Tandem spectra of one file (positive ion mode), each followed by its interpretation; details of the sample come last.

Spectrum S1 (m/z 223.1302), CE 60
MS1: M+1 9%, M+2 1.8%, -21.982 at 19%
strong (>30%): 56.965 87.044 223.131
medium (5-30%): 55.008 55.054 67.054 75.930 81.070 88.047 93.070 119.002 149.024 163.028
Tentative composition C11H20NaO3+. This scan alone may not settle the call. Eluted at 443 s.

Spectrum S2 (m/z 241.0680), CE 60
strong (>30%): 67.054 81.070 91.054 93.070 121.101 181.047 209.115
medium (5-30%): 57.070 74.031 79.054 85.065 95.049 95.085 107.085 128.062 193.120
Composition C9H14NaO6+; not identified further. This scan alone may not settle the call. Estimated probability 0.98. The spectrum may be mixed. Eluted at 442 s.
Fragment ions: 57.070 = C4H9+; 67.054 = C5H7+; 79.054 = C6H7+; 81.070 = C6H9+; 85.065 = C5H9O+; 91.054 = C7H7+; 93.070 = C7H9+; 95.049 = C6H7O+; 95.085 = C7H11+; 181.047 = C7H10NaO4+ (loss of C2H4O2)

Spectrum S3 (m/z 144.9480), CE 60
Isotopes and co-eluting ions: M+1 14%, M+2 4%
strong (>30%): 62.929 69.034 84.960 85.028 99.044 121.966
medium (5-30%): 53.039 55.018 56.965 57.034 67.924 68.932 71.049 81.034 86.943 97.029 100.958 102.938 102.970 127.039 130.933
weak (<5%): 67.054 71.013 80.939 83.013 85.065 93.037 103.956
Reads as inorganic or metal-containing ion. Estimated probability 0.80. Eluted at 441 s.

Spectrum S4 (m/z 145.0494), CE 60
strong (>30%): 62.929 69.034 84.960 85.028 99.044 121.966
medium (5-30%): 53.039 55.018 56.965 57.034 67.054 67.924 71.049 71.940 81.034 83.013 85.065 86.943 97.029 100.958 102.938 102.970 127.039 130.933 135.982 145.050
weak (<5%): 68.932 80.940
Composition C6H9O4+; not identified further. Much of the strong signal is not assigned to this ion. The spectrum may be mixed. Eluted at 443 s.

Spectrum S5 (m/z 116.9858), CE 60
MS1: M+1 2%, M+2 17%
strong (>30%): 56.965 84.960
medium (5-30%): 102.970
Reads as inorganic or metal-containing ion. Estimated probability 0.80. Eluted at 443 s.

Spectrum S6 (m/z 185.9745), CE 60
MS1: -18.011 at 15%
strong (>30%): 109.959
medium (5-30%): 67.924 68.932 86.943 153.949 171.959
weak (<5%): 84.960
Reads as inorganic or metal-containing ion. Estimated probability 0.80. Eluted at 444 s.

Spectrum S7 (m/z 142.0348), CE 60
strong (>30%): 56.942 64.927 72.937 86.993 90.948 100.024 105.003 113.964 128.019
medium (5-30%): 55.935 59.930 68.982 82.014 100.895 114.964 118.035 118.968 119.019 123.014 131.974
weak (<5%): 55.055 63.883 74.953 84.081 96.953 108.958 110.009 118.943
Mass differences fit C2H2O to 100.024. The spectrum may be mixed. Eluted at 440 s.

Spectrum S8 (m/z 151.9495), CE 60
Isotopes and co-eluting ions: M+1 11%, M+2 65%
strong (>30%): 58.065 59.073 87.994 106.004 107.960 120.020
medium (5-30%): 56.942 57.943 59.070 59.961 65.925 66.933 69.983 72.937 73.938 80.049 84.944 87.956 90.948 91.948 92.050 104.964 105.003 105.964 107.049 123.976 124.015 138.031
Mass differences fit CO2 to 107.960. Eluted at 442 s.

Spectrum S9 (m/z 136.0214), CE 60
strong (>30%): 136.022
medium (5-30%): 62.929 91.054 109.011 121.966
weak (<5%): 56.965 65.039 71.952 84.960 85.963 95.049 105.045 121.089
Tentative composition C7H6NS+. The spectrum may be mixed. Eluted at 441 s.

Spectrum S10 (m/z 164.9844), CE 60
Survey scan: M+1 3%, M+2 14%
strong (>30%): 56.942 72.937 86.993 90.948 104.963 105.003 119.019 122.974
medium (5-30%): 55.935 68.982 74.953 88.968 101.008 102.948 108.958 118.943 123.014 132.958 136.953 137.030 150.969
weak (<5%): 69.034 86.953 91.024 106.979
Reads as inorganic or metal-containing ion. Estimated probability 0.80. Eluted at 443 s.

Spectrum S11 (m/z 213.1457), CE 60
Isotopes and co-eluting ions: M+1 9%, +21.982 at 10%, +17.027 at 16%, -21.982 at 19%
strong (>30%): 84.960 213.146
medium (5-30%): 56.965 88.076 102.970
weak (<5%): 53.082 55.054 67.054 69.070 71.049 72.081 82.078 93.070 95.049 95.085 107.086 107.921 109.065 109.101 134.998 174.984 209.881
Composition C10H22NaO3+; not identified further. This ion alone may not settle the call. Eluted at 442 s.

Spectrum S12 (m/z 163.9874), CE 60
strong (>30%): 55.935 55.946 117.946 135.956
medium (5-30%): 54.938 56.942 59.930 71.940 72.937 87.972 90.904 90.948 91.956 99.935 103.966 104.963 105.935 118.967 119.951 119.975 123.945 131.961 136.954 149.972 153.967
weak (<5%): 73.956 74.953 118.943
Reads as inorganic or metal-containing ion. Estimated probability 0.80. The spectrum may be mixed. Eluted at 442 s.

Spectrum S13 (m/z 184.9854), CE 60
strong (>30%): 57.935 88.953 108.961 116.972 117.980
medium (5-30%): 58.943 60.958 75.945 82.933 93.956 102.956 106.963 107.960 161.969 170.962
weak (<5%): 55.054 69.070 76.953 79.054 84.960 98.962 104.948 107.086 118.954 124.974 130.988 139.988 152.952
Reads as inorganic or metal-containing ion. Estimated probability 0.65. The spectrum may be mixed. Eluted at 442 s.

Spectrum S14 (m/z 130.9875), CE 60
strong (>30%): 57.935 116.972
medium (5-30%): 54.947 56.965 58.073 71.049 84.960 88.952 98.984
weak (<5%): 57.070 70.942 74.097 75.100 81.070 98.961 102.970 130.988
Reads as inorganic or metal-containing ion. Estimated probability 0.80. The spectrum may be mixed. Eluted at 442 s.

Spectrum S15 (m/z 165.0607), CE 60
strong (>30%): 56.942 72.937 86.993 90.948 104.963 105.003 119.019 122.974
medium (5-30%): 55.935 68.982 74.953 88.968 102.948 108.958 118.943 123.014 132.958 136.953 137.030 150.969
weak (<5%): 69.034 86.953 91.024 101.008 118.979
Likely magnesium adduct ion: MgC4H13O5+. This scan alone may not settle the call. Estimated probability 0.81. The spectrum may be mixed. Eluted at 444 s.

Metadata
Acquired on: Thermo Q Exactive Orbitrap
Method: positive mode, data-dependent top5 MS2
Run type: standard
Material: cytokinin standard mix
Sample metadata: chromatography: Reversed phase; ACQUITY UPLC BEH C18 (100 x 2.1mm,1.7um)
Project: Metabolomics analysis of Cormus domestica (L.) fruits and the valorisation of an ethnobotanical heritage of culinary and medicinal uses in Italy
